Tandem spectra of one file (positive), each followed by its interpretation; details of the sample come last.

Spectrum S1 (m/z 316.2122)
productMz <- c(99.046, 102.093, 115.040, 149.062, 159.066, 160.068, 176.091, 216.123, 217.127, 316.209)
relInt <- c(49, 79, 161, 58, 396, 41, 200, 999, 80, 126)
assignment <- c(NA, NA, NA, NA, "C7H11O4+ (loss of C9H19NO)", NA, "C7H14NO4+ (loss of C9H16O)", "C10H18NO4+ (loss of C6H12O)", NA, "C16H30NO5+ (precursor)")
Call: Tentatively COC(=O)CCC(=O)OCCN1C(C)(C)CC(O)CC1(C)C (C16H29NO5, [M+H]+). Estimated probability 0.57. tR 96 s.
Chance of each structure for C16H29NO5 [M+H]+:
  COC(=O)CCC(=O)OCCN1C(C)(C)CC(O)CC1(C)C 0.57
  C=C(CC(=O)OC)OOCCN1C(C)(C)CC(O)CC1(C)C 0.06
  COC(=O)CCC(=O)OCCN1C(C)(C)CCC(O)C1(C)C 0.03
  not listed 0.34

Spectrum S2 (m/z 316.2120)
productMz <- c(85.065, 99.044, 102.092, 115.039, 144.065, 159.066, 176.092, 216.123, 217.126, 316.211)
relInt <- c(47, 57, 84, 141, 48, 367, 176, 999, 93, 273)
assignment <- c("C5H9O+", "C5H7O2+", "C5H12NO+", "C5H7O3+", "C6H10NO3+ (loss of C10H20O2)", NA, "C7H14NO4+ (loss of C9H16O)", "C10H18NO4+ (loss of C6H12O)", NA, "C16H30NO5+ (precursor)")
Call: Tentatively COC(=O)CCC(=O)OCCN1C(C)(C)CC(O)CC1(C)C (C16H29NO5, [M+H]+). Estimated probability 0.57. tR 99 s.
Chance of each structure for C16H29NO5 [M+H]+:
  COC(=O)CCC(=O)OCCN1C(C)(C)CC(O)CC1(C)C 0.57
  C=C(CC(=O)OC)OOCCN1C(C)(C)CC(O)CC1(C)C 0.06
  COC(=O)CCC(=O)OCCN1C(C)(C)CCC(O)C1(C)C 0.03
  not listed 0.34

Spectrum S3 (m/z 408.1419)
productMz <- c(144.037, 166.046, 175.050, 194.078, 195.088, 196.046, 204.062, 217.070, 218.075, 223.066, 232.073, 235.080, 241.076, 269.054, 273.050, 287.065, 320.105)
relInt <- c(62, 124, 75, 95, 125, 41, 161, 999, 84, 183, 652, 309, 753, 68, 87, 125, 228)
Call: Formula candidates: C19H26N3O3S2+ (97% of fragment height). tR 132 s.

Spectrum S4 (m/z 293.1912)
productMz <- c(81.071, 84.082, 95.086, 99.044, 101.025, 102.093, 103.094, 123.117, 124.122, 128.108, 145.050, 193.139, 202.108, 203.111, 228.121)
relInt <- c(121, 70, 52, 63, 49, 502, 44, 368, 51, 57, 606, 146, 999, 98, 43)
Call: By mass alone: 128.108 C7H14NO+, 123.117 C9H15+, 95.086 C7H11+. tR 190 s.

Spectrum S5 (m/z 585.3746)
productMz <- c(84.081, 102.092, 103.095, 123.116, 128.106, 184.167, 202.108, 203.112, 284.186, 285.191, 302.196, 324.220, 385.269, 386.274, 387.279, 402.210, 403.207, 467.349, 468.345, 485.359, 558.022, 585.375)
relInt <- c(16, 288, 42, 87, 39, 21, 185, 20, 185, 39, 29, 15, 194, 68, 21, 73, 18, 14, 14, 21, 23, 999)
assignment <- c("C5H10N+", "C5H12NO+", NA, "C9H15+", "C7H14NO+", NA, "C9H16NO4+", NA, "C15H26NO4+", NA, "C15H28NO5+", NA, "C20H37N2O5+", NA, NA, "C19H32NO8+ (loss of C11H21NO)", "C18H31N2O8+ (loss of C12H22O)", "C26H47N2O5+ (loss of C4H6O4)", NA, "C26H49N2O6+ (loss of C4H4O3)", NA, "C30H53N2O9+ (precursor)")
Call: Ion C30H53N2O9+, likely [M+H]+ of C30H52N2O9; structure open. Estimated probability 0.71. tR 191 s.

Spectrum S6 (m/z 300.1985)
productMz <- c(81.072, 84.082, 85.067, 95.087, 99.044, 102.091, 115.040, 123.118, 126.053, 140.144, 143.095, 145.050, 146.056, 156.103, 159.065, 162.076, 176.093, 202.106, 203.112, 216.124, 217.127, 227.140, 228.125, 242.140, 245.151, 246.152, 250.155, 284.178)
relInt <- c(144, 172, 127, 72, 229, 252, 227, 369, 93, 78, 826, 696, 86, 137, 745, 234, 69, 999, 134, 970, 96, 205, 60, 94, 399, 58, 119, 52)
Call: By mass alone: 156.103 C8H14NO2+, 140.144 C9H18N+, 123.118 C9H15+, 99.044 C5H7O2+. tR 204 s.

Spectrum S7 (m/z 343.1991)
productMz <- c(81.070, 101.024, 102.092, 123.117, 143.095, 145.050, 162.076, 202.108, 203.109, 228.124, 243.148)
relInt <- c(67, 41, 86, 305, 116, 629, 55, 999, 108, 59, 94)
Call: By mass alone: 123.117 C9H15+, 102.092 C5H12NO+, 81.070 C6H9+. tR 207 s.

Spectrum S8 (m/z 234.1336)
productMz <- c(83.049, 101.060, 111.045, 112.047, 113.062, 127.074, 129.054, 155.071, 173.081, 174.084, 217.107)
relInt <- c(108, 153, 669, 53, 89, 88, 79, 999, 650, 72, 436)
assignment <- c("C5H7O+ (loss of C5H13NO4)", "C5H9O2+ (loss of C5H11NO3)", "C6H7O2+ (loss of C4H13NO3)", NA, NA, NA, "C6H9O3+ (loss of C4H11NO2)", NA, "C8H13O4+ (loss of C2H7NO)", NA, "C10H17O5+ (loss of NH3)")
Call: Composition C10H20NO5+; not identified further. Estimated probability 1.00. tR 212 s.

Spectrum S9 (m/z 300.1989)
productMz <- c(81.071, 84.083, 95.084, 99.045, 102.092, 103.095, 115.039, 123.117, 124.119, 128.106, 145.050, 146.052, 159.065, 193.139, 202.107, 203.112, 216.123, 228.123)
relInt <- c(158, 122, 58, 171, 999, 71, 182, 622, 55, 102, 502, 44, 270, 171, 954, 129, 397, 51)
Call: Probably not a sample metabolite as such: magnesium adduct ion, MgC12H31NO4Na+. Estimated probability 0.56. tR 213 s.

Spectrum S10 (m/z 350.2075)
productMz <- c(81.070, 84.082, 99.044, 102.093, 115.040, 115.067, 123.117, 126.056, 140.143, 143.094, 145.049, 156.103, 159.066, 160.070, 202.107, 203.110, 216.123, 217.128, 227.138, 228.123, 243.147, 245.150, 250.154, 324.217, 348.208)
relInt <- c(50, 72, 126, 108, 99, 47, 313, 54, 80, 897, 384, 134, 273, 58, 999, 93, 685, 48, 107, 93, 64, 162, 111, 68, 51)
assignment <- c("C6H9+", NA, "C5H7O2+", NA, "C5H7O3+", NA, "C9H15+", "C6H8NO2+", "C9H18N+", NA, "C6H9O4+", NA, NA, NA, "C9H16NO4+ (loss of C9H12N2)", NA, "C10H18NO4+ (loss of C8H10N2)", NA, "C11H19N2O3+ (loss of C7H9NO)", "C11H18NO4+ (loss of C7H10N2)", NA, "C11H21N2O4+ (loss of C7H7N)", "C13H20N3O2+ (loss of C5H8O2)", NA, NA)
Call: Tentatively Ile-Ala-Phe, CCC(C)C(N)C(=O)NC(C)C(=O)NC(Cc1ccccc1)C(=O)O or a related isomer (C18H27N3O4, [M+H]+). Class: Polypeptides. A better scan would help confirm this. Estimated probability 0.68. tR 222 s.
Chance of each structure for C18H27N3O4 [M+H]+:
  Ile-Ala-Phe, CCC(C)C(N)C(=O)NC(C)C(=O)NC(Cc1ccccc1)C(=O)O 0.68
  Leu-Ala-Phe, CC(C)CC(N)C(=O)NC(C)C(=O)NC(Cc1ccccc1)C(=O)O 0.05
  not listed 0.27

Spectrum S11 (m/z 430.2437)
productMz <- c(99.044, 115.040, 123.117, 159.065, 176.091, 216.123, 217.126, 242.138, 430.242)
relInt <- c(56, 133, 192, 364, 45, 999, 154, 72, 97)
assignment <- c("C5H7O2+", "C5H7O3+", "C9H15+", "C7H11O4+", "C7H14NO4+", "C10H18NO4+", NA, "C12H20NO4+ (loss of C9H16O4)", "C21H36NO8+ (precursor)")
Call: Likely COC(=O)CCC(=O)OCCN1C(C)(C)CC(OC(=O)CCC(=O)OC)CC1(C)C (C21H35NO8, [M+H]+). Class: Carboxylic acids and derivatives. Estimated probability 0.78. tR 236 s.
Chance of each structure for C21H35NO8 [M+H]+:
  COC(=O)CCC(=O)OCCN1C(C)(C)CC(OC(=O)CCC(=O)OC)CC1(C)C 0.78
  not listed 0.22

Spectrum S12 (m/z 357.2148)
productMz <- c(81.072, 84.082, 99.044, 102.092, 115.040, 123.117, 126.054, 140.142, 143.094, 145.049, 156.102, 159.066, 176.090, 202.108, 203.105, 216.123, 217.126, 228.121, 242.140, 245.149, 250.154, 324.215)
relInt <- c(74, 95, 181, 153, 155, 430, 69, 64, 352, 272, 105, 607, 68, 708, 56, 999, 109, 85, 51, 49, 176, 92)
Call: Probably not a sample metabolite as such: magnesium adduct ion, MgC17H34N2O2Cl+. Estimated probability 0.51. tR 241 s.

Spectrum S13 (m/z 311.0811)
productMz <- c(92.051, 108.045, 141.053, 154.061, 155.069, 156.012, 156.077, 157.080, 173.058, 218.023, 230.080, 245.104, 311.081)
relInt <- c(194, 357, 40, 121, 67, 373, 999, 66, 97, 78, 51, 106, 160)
assignment <- c(NA, "C6H6NO+", NA, "C6H8N3O2+ (loss of C6H7NO2S)", NA, "C6H6NO2S+ (loss of C6H9N3O2)", "C6H10N3O2+ (loss of C6H5NO2S)", NA, NA, "C6H8N3O4S+ (loss of C6H7N)", NA, "C12H13N4O2+ (loss of H2O2S)", "C12H15N4O4S+ (precursor)")
Call: Likely Sulfadimethoxine, COc1cc(NS(=O)(=O)c2ccc(N)cc2)nc(OC)n1 (C12H14N4O4S, [M+H]+). Class: Benzene and substituted derivatives. Estimated probability 0.79. tR 264 s.
Chance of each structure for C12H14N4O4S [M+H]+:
  Sulfadimethoxine, COc1cc(NS(=O)(=O)c2ccc(N)cc2)nc(OC)n1 0.79
  sulphamoprine, COc1cc(OC)nc(NS(=O)(=O)c2ccc(N)cc2)n1 0.09
  Sulfadoxine, COc1ncnc(NS(=O)(=O)c2ccc(N)cc2)c1OC 0.05
  not listed 0.07

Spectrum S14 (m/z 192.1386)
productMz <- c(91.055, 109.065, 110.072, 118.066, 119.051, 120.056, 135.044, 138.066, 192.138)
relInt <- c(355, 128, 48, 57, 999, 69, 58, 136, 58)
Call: Composition C12H18NO+; not identified further. A better scan would help confirm this. tR 315 s.

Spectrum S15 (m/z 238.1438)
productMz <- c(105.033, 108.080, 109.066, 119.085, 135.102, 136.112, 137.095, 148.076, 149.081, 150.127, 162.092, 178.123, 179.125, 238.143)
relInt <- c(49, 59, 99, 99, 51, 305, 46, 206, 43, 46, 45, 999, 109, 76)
assignment <- c("C7H5O+ (loss of C6H15NO2)", "C7H10N+ (loss of C6H10O3)", NA, "C9H11+ (loss of C4H9NO3)", "C6H15O3+ (loss of C7H5N)", "C9H14N+ (loss of C4H6O3)", NA, "C9H10NO+ (loss of C4H10O2)", NA, "C10H16N+ (loss of C3H4O3)", "C10H12NO+ (loss of C3H8O2)", "C11H16NO+ (loss of C2H4O2)", NA, "C13H20NO3+ (precursor)")
Call: Ion C13H20NO3+, likely [M+H]+ of C13H19NO3; structure open. Estimated probability 0.88. tR 326 s.

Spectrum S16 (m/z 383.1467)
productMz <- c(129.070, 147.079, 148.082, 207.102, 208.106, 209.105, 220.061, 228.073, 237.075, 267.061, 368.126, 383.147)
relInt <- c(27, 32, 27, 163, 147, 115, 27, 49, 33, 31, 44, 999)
assignment <- c("C10H9+", "C8H12NaO+", NA, "C12H15O3+ (loss of C8H9NaO3)", NA, NA, NA, NA, "C12H13O5+ (loss of C8H11NaO)", "C14H12NaO4+ (loss of C6H12O2)", NA, "C20H24NaO6+ (precursor)")
Call: Ion C20H24NaO6+, likely [M+Na]+ of C20H24O6; structure open. Another ion of the same compound would help confirm this. Estimated probability 0.71. tR 338 s.

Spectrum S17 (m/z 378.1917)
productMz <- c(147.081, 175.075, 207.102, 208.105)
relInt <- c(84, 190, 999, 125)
assignment <- c("C10H11O+", "C11H11O2+", "C12H15O3+ (loss of C8H13NO3)", NA)
Call: Ion C20H28NO6+, likely [M+NH4]+ of C20H24O6; structure open. Estimated probability 0.76. tR 340 s.
Chance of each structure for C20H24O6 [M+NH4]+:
  COc1cc(C2CC(C)c3cc(OC)c(O)c(OC)c32)cc(OC)c1O 0.18
  COc1cc(C=CC(C)c2cc(OC)c(O)c(OC)c2)cc(OC)c1O 0.09
  COc1cc(C2CCCc3cc(OC)c(O)c(OC)c32)cc(OC)c1O (in silico) 0.03
  not listed 0.70

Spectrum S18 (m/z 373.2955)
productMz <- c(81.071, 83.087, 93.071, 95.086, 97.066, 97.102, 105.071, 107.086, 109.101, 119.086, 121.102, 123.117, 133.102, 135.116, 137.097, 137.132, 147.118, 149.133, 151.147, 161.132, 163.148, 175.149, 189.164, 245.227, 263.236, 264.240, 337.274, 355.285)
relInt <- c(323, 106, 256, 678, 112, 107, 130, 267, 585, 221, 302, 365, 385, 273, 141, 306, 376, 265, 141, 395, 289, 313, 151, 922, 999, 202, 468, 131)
assignment <- c(NA, NA, "C7H9+", "C7H11+", "C6H9O+", "C7H13+", NA, "C8H11+", "C8H13+", "C9H11+", "C9H13+", "C9H15+", "C10H13+", NA, NA, "C10H17+", NA, "C11H17+", NA, "C12H17+", "C12H19+", "C13H19+ (loss of C8H22O5)", "C14H21+ (loss of C7H20O5)", "C18H29+ (loss of C3H12O5)", "C18H31O+ (loss of C3H10O4)", NA, "C21H37O3+ (loss of 2 H2O)", "C21H39O4+ (loss of H2O)")
Call: A weak lead: MG 18:1;O, C21H40O5, [M+H]+. Estimated probability 0.67. tR 452 s.

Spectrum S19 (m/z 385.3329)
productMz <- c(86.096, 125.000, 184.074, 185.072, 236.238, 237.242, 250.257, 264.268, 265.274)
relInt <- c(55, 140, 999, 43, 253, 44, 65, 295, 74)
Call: Formula candidates: C24H41N4+ (59% of fragment height). By mass alone: 86.096 C5H12N+. tR 576 s.

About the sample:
Source given for the study: food metagenome
Mass spectrometer: maXis
Run details: food category: food_source_plant; extract: ethanol-water (9:1); setting: liquid; method: C18 reverse phase UHPLC, ESI positive, Bruker maXis impact HD; material: Rapeseed_oil
Title: GFOP - Food - Beverage - Data set 1
Repository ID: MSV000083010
